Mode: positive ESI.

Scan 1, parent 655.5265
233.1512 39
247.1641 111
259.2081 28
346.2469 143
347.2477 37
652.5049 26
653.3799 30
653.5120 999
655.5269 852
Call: Ion formula probably C42H71O5+. A better scan would help confirm this. Retention time: 13.9 min.

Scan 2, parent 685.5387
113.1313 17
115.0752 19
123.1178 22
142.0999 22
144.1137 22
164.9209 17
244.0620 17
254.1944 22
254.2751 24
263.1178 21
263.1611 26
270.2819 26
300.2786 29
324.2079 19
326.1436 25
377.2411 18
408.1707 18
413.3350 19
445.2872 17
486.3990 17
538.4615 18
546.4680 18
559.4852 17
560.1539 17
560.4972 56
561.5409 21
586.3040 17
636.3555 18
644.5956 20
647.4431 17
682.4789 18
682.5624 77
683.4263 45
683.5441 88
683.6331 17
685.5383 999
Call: Fragments with one fitting formula: 113.1313 C8H17+. No confident formula. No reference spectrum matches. Retention time: 13.9 min.

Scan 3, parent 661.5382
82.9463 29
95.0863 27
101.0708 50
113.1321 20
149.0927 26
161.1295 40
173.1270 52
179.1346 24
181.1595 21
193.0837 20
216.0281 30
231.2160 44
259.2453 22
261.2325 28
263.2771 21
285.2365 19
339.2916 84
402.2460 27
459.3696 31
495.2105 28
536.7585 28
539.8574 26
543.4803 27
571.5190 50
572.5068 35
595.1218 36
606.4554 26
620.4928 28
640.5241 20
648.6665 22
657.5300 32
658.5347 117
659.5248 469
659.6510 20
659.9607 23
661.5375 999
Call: Ion formula probably C39H74NaO6+. This ion alone may not settle the call. Retention time: 13.9 min.

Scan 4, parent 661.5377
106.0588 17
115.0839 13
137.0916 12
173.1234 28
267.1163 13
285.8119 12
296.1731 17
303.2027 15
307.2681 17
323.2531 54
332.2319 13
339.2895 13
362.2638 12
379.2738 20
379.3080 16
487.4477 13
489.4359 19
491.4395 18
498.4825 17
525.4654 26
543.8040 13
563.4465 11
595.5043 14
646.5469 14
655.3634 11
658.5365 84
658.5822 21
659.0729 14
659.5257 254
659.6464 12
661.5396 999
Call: Ion formula probably C39H74NaO6+. This ion alone may not settle the call. Retention time: 13.9 min.

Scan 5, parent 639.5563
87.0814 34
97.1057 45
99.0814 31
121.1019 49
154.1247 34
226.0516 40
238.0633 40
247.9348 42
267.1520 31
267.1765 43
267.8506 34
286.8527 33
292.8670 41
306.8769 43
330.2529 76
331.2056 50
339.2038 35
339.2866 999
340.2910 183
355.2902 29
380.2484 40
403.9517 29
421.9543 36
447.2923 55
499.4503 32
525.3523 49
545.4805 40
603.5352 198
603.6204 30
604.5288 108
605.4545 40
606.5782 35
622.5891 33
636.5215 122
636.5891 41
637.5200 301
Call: Ion C39H75O6+, likely [M+H]+ of C39H74O6; structure open. Retention time: 14.0 min.
Peak assignments: 121.1019 = C9H13+; 339.2866 = C21H39O3+; 603.5352 = C39H71O4+ (loss of 2 H2O)

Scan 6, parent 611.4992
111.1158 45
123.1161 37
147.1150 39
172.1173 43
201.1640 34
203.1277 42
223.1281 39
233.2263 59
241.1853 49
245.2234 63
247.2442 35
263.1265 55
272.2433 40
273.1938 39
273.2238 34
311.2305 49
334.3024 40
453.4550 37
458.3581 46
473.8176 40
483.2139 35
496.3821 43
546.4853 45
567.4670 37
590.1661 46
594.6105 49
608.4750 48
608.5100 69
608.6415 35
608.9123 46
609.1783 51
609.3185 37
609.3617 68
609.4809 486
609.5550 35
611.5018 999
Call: Fragments with one fitting formula: 172.1173 C6H14N5O+, 111.1158 C8H15+. No confident formula. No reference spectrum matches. Retention time: 14.0 min.

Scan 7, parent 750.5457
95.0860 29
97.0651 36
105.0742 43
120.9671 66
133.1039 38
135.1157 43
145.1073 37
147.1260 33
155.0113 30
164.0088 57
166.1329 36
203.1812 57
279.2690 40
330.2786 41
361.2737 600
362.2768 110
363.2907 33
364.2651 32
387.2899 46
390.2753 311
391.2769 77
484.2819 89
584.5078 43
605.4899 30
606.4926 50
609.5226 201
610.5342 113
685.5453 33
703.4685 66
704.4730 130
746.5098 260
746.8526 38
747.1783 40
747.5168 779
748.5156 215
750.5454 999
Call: Ion formula C43H77NO7P+; adduct and structure open. Retention time: 14.1 min.

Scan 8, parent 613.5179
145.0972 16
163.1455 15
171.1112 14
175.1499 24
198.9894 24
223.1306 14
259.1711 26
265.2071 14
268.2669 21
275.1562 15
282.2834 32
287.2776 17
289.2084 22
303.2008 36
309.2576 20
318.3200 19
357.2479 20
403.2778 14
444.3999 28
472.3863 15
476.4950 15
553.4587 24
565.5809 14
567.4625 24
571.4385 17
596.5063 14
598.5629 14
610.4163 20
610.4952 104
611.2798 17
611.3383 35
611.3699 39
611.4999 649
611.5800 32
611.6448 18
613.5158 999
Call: Ion formula probably C40H69O4+. Retention time: 14.1 min.

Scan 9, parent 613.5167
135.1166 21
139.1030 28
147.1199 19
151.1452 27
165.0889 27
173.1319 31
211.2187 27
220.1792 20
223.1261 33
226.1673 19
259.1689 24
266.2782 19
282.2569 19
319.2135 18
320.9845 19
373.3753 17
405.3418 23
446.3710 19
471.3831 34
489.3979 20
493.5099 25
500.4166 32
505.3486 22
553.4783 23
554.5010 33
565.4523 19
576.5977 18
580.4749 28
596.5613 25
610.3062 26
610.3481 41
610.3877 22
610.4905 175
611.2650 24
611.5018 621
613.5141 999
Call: Ion formula probably C40H69O4+. A better scan would help confirm this. Retention time: 14.1 min.

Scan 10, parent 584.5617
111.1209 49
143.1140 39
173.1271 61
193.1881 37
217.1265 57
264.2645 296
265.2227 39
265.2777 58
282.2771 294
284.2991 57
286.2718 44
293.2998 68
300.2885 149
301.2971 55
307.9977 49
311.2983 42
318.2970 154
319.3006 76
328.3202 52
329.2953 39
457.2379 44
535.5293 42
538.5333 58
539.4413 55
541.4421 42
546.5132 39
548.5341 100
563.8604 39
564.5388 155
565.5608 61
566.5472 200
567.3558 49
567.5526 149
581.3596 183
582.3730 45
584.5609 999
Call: Ion formula probably C36H74NO4+. Retention time: 14.2 min.

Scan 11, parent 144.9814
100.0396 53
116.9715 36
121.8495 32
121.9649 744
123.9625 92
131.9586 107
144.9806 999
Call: Reads as inorganic or metal-containing ion. Retention time: 14.2 min.

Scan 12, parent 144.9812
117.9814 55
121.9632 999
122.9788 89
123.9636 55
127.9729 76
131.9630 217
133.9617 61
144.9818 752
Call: Reads as inorganic or metal-containing ion. Retention time: 14.2 min.

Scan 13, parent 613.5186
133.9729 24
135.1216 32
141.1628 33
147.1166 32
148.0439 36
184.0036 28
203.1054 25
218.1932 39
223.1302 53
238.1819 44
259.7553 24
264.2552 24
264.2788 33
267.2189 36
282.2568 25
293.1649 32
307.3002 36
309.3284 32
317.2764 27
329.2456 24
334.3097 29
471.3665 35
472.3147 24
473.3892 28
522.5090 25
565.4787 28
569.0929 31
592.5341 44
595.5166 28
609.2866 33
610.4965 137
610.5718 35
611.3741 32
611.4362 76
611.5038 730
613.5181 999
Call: Ion formula probably C40H69O4+. Retention time: 14.2 min.

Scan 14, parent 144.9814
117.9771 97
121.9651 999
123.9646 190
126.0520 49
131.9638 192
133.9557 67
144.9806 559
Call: Reads as inorganic or metal-containing ion. Retention time: 14.2 min.

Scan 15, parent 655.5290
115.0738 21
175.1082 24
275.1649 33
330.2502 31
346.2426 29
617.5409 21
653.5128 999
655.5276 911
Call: Ion formula probably C40H72NaO5+. A better scan would help confirm this. Retention time: 14.2 min.

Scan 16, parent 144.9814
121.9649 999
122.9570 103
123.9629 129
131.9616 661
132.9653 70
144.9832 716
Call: Reads as inorganic or metal-containing ion. Retention time: 14.2 min.

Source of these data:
Source: Mus musculus
Instrument: maXis
Study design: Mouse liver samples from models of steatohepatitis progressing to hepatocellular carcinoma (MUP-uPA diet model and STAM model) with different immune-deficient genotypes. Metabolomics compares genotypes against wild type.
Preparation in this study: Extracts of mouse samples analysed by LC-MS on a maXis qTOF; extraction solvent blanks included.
Genotype: wild type
Model: MUP-uPA
Dataset: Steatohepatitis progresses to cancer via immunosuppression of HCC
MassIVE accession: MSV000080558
